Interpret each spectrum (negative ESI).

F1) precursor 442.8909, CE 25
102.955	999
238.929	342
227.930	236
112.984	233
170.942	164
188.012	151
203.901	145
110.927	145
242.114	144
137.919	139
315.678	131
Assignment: Likely inorganic or metal-containing ion. Estimated probability 0.80. RT = 17.5 min

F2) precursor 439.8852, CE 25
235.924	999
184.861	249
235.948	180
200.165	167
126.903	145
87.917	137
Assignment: Likely inorganic or metal-containing ion. Estimated probability 0.80. RT = 17.5 min

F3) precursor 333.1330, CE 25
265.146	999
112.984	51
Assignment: Tentatively Dodecyl sulfate, CCCCCCCCCCCCOS(=O)(=O)O or a related isomer (C12H26O4S, [M-H+HCOONa]-). This ion alone may not settle the call. Estimated probability 0.62. RT = 17.5 min.
Annotated peaks: 112.984 = C2H2NaO4-; 265.146 = C12H25O4S- (loss of CHNaO2)

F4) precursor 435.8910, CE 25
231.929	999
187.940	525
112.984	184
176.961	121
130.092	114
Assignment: Likely inorganic or metal-containing ion. Estimated probability 0.65. RT = 17.5 min

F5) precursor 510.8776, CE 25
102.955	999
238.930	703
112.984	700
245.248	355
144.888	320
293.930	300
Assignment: Likely inorganic or metal-containing ion. Estimated probability 0.80. RT = 17.6 min

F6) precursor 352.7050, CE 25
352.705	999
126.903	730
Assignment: Likely inorganic or metal-containing ion. This scan alone may not settle the call. Estimated probability 0.78. RT = 17.6 min

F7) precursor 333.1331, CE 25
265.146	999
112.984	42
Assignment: Tentatively Dodecyl sulfate, CCCCCCCCCCCCOS(=O)(=O)O or a related isomer (C12H26O4S, [M-H+HCOONa]-). This ion alone may not settle the call. Estimated probability 0.57. RT = 17.6 min.
Annotated peaks: 112.984 = C2H2NaO4-; 265.146 = C12H25O4S- (loss of CHNaO2)

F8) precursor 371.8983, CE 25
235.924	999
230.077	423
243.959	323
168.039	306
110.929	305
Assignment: Likely inorganic or metal-containing ion. Estimated probability 0.65. RT = 17.6 min

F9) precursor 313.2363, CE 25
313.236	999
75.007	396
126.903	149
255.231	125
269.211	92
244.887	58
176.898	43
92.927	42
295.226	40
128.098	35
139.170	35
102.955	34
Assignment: Ion formula probably C18H33O4-. RT = 17.7 min

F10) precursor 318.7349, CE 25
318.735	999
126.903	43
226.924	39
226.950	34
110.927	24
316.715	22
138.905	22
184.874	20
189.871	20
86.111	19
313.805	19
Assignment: Likely inorganic or metal-containing ion. Estimated probability 0.65. RT = 17.7 min

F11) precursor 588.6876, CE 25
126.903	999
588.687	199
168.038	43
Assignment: Likely inorganic or metal-containing ion. This scan alone may not settle the call. Estimated probability 0.78. RT = 17.7 min

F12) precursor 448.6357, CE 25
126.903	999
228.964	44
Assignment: Likely inorganic or metal-containing ion. Estimated probability 0.65. RT = 17.7 min

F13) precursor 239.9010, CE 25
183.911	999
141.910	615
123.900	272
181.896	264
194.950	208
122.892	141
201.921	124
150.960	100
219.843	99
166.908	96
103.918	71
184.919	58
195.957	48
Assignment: Likely inorganic or metal-containing ion. Estimated probability 0.80. The spectrum may be mixed. RT = 17.7 min

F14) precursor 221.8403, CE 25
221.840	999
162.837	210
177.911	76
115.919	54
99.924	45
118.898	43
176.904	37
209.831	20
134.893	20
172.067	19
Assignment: Likely inorganic or metal-containing ion. Estimated probability 0.80. RT = 17.7 min

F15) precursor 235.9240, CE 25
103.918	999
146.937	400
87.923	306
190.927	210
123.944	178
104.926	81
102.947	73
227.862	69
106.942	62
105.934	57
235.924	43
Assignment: Likely inorganic or metal-containing ion. Estimated probability 0.80. RT = 17.7 min

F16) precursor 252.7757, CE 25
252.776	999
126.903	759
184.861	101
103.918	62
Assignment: Likely inorganic or metal-containing ion. Estimated probability 0.80. RT = 17.7 min

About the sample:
Organism: Mus musculus
Acquired on: Thermo Q Exactive Plus Orbitrap
Sample metadata: treatment: high-fat diet; time: 16 weeks; genotype: wild type; material: liver; method: negative mode, reversed phase C18; chromatography: Reversed phase; ACQUITY UPLC CSH C18 (100 x 2.1mm,1.7um)
Data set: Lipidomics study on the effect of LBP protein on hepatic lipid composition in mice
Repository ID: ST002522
